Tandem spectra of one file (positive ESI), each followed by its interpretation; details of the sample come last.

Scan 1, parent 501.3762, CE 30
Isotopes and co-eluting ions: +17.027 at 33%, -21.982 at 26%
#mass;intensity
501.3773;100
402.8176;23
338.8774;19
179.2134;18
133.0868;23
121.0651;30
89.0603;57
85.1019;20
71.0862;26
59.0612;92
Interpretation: Composition C26H54NaO7+; not identified further. Another ion of the same compound would help confirm this. tR 422 s.

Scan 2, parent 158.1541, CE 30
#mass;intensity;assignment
156.1577;26;
156.1383;9;
155.1542;100;
118.1229;15;C6H16NO+ (loss of C3H4)
96.0813;18;C6H10N+ (loss of C3H10O)
86.0971;13;C5H12N+ (loss of C4H8O)
72.0816;16;C4H10N+ (loss of C5H10O)
71.0863;41;C5H11+ (loss of C4H9NO)
70.0659;8;C4H8N+ (loss of C5H12O)
58.0660;34;C3H8N+ (loss of C6H12O)
Interpretation: Likely formula C9H19NO ([M+H]+, ion C9H20NO+). The spectrum may be mixed. tR 424 s.

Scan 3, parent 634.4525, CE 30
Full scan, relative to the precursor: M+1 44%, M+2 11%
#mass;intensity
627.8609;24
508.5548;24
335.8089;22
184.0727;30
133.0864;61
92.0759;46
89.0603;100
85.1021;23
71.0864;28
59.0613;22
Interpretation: [M+NH4]+ of C33H60O10: Nonoxynol-9, CCCCCCCCCc1ccc(OCCOCCOCCOCCOCCOCCOCCOCCOCCO)cc1, or an isomer much like it. tR 423 s.

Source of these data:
Organism: Homo sapiens
Acquired on: Thermo Q Exactive Orbitrap
Strain: K562
Genotype: IFITM3 overexpression
Material: cultured cells
Sample metadata: group: K562 Oe-IFITM3; chromatography: Reversed phase; ACQUITY UPLC HSS T3 (150 x 2.1mm,1.8um)
Study: IFN-inducible phospholipid levels govern endosomal antiviral immunity
